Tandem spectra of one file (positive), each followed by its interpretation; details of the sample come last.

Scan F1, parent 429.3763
429.3763:999[precursor] 411.3658:246[C29H47O+ (H2O lost)] 175.1132:130[C12H15O+] 95.0871:83[C7H11+] 159.1183:79[C12H15+] 393.3528:76[C29H45+ (2 H2O lost)] 412.3683:68 157.1024:62[C12H13+] 135.1173:48[C10H15+] 123.1174:46[C9H15+] 147.1185:46[C11H15+] 81.0710:45[C6H9+] 109.1019:44[C8H13+] 121.1029:42[C9H13+] 145.1021:38[C11H13+] 161.0965:38[C11H13O+] 163.1137:37[C11H15O+] 149.1334:36[C11H17+] 199.1505:35[C15H19+] 107.0868:34[C8H11+] 253.1980:34 187.1500:32[C14H19+]
[M+H]+ of C29H48O2; a weak lead is CCC(CCC(C)C1CCC2C3C(=O)C=C4CC(O)CCC4(C)C3CCC12C)C(C)C or something close to it. Estimated probability 0.51. Elutes at 9.4 min.
Possible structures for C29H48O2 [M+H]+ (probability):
CCC(CCC(C)C1CCC2C3C(=O)C=C4CC(O)CCC4(C)C3CCC12C)C(C)C, p=24%
6alpha-hydroxystigmast-4-en-3-one, CCC(CCC(C)C1CCC2C3CC(O)C4=CC(=O)CCC4(C)C3CCC12C)C(C)C, p=10%
CCC(CCC(C)C1CCC2C3C(C=O)=C4CC(O)CCC4(C)C3CCC12C)C(C)C, p=5%
none of these, p=61%

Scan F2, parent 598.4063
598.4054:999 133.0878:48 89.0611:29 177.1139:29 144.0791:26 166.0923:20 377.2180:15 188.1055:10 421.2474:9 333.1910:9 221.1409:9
Ranked ion formulas (unconfirmed): C29H61NO9P+ (100% of fragment height). Small ions: 89.0611 C4H9O2+. Often a marker: 89.0611 (polyethylene glycol unit); isomers are possible. Elutes at 9.1 min.

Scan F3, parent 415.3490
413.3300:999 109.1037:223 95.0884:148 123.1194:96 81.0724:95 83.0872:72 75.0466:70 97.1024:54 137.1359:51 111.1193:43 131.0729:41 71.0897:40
Small ions: 97.1024 C7H13+, 83.0872 C6H11+. Elutes at 8.1 min.

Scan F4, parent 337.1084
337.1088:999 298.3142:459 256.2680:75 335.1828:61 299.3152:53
Tentative composition C18H18NaO5+. A better scan would help confirm this. Elutes at 9.1 min.

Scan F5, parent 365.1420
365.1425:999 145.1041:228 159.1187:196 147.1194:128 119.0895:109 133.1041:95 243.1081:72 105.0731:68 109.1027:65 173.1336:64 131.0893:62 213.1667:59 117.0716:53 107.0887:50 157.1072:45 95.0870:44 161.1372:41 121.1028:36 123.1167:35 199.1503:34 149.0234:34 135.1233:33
Ranked ion formulas (unconfirmed): C19H25O5S+ (92% of fragment height). Assuming C19H25O5S+: peaks explained: 243.1081 C12H19O3S+, 173.1336 C13H17+, 149.0234 C8H5O3+, 147.1194 C8H19S+, 145.1041 C8H17S+, 133.1041 C7H17S+, 131.0893 C7H15S+, 123.1167 C9H15+, 121.1028 C9H13+, 119.0895 C6H15S+, 109.1027 C8H13+, 105.0731 C5H13S+, 95.0870 C7H11+. Elutes at 8.8 min.

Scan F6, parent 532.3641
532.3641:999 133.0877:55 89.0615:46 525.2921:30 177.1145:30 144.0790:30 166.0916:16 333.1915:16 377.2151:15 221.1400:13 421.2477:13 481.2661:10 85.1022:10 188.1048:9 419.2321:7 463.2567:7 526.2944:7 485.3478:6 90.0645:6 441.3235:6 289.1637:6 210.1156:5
Small ions: 89.0615 C4H9O2+, 85.1022 C6H13+. Often a marker: 89.0615 (polyethylene glycol unit); isomers are possible. Elutes at 9.2 min.

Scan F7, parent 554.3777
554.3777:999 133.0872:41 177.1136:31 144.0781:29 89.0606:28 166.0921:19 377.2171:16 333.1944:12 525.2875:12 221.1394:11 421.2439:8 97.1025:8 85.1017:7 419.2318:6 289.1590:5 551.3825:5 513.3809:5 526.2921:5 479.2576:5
Small ions: 97.1025 C7H13+, 89.0606 C4H9O2+, 85.1017 C6H13+. Often a marker: 89.0606 (polyethylene glycol unit); isomers are possible. Elutes at 9.2 min.

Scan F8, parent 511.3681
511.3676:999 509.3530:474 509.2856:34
Ranked ion formulas (unconfirmed): C35H47N2O+ (65% of fragment height). Elutes at 8.2 min.

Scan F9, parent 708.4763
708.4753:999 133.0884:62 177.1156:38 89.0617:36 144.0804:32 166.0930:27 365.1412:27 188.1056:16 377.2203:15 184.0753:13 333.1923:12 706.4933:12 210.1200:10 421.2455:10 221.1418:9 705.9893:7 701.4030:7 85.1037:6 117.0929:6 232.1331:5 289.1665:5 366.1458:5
Small ions: 117.0929 C6H13O2+, 89.0617 C4H9O2+. Often a marker: 89.0617 (polyethylene glycol unit); isomers are possible. Elutes at 9.0 min.

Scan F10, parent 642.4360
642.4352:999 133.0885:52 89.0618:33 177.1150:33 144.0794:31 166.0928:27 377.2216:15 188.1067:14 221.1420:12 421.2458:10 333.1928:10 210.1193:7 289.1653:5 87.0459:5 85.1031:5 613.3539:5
Small ions: 89.0618 C4H9O2+, 87.0459 C4H7O2+, 85.1031 C6H13+. Often a marker: 89.0618 (polyethylene glycol unit); isomers are possible. Elutes at 9.0 min.

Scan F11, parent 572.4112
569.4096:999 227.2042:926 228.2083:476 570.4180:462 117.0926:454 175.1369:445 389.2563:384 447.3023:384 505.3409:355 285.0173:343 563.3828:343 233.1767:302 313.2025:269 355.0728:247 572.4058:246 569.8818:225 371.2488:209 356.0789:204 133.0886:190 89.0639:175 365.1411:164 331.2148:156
Tentative composition C31H58NO8+. This spectrum alone may not be enough to confirm it. Elutes at 8.2 min.

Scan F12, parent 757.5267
757.5262:999[precursor] 184.0747:469 447.2943:49 117.0920:45[C6H13O2+] 505.3414:37 679.4717:37 389.2559:35 175.1352:30 563.3821:26 186.1255:25[C11H17NNa+] 621.4180:24 157.1039:24 233.1760:22 737.5150:22 185.0804:21 755.5587:21
Tentative composition C42H75N2NaO6P+. Another ion of the same compound would help confirm this. Estimated probability 0.85. Elutes at 9.4 min.

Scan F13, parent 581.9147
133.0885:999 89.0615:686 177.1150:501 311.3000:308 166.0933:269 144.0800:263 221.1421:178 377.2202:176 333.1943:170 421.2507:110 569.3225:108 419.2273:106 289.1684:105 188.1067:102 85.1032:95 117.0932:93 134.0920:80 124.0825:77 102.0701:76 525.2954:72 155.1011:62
Small ions: 89.0615 C4H9O2+, 85.1032 C6H13+. Often a marker: 89.0615 (polyethylene glycol unit); isomers are possible. Elutes at 8.5 min.

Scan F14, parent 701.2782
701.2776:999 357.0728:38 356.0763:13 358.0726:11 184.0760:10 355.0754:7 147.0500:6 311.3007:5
Ranked ion formulas (unconfirmed): C35H40F3N4O8+ (100% of fragment height). Top candidate: [M+H]+ of C35H39F3N4O8. Elutes at 8.4 min.

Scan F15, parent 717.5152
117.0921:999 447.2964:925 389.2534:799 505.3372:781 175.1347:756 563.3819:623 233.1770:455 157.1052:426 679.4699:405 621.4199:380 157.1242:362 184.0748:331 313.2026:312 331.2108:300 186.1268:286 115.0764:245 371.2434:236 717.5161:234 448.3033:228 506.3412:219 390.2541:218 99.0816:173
Small ions: 157.1242 C9H17O2+. Elutes at 9.3 min.

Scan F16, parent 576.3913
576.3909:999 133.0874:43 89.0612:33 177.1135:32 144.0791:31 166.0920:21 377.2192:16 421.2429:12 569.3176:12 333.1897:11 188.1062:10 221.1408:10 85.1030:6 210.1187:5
Small ions: 89.0612 C4H9O2+, 85.1030 C6H13+. Often a marker: 89.0612 (polyethylene glycol unit); isomers are possible. Elutes at 9.1 min.

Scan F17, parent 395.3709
145.1024:999[C11H13+] 159.1185:867[C12H15+] 395.3700:773[precursor] 147.1186:577[C11H15+] 133.1026:471[C10H13+] 131.0868:276[C10H11+] 173.1344:249[C13H17+] 95.0871:245[C7H11+] 157.1034:223 105.0712:200[C8H9+] 107.0873:190[C8H11+] 81.0713:186[C6H9+] 109.1028:179[C8H13+] 199.1498:178[C15H19+] 119.0865:171[C9H11+] 161.1345:164[C12H17+] 123.1171:148[C9H15+] 135.1185:148[C10H15+] 143.0864:145[C11H11+] 213.1649:145[C16H21+] 93.0713:133[C7H9+] 149.1337:125[C11H17+]
Tentative composition C29H47+. Estimated probability 0.88. Elutes at 9.2 min.
Possible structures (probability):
Ikshusterol, CCC(CCC(C)C1CCC2C3C(O)C=C4CC(O)CCC4(C)C3CCC12C)C(C)C as [M+H-2H2O]+, p=19%
Stigmast-4-ene-3,6-diol, CCC(CCC(C)C1CCC2C3CC(O)C4=CC(O)CCC4(C)C3CCC12C)C(C)C as [M+H-2H2O]+, p=4%
CCC(CCC(C)C1CCC2C3C=CC4=CC=CCC4(C)C3CCC12C)C(C)C as [M+H]+, p=4%
none of these, p=73%

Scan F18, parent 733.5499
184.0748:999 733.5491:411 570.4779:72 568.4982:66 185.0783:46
Tentative composition C39H78N2O8P+. Elutes at 9.4 min.

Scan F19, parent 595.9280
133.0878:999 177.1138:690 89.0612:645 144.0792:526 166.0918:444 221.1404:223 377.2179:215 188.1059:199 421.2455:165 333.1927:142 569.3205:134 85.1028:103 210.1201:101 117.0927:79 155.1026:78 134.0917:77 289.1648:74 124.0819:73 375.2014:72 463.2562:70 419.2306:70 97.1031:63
Small ions: 97.1031 C7H13+, 89.0612 C4H9O2+, 85.1028 C6H13+. Often a marker: 89.0612 (polyethylene glycol unit); isomers are possible. Elutes at 9.1 min.

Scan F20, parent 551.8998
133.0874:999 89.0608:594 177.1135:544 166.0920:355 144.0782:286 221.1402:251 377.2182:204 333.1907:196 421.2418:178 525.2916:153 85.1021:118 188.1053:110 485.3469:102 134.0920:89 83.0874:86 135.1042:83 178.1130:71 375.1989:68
Small ions: 89.0608 C4H9O2+, 85.1021 C6H13+, 83.0874 C6H11+. Often a marker: 89.0608 (polyethylene glycol unit); isomers are possible. Elutes at 9.2 min.

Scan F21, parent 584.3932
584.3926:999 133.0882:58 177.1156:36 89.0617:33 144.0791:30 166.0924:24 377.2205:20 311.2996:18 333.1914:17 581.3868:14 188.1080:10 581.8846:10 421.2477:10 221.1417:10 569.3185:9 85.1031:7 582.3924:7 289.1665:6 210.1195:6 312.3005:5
Small ions: 89.0617 C4H9O2+, 85.1031 C6H13+. Often a marker: 89.0617 (polyethylene glycol unit); isomers are possible. Elutes at 8.5 min.

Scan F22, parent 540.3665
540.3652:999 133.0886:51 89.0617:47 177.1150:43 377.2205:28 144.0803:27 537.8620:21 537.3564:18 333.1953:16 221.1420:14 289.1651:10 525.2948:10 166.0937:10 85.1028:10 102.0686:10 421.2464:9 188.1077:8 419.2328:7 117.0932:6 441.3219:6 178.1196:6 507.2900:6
Small ions: 89.0617 C4H9O2+, 85.1028 C6H13+. Often a marker: 89.0617 (polyethylene glycol unit); isomers are possible. Elutes at 8.5 min.

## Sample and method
Organism: Homo sapiens
Instrument: maXis
Study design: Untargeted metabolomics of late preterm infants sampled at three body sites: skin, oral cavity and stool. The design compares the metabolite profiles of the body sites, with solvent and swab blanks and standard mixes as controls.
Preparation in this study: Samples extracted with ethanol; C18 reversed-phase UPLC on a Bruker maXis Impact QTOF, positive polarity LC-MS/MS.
Material: feces
Method: C18 RP-UPLC maXis Impact positive mode
Clinical group: healthy late preterm infant
Repository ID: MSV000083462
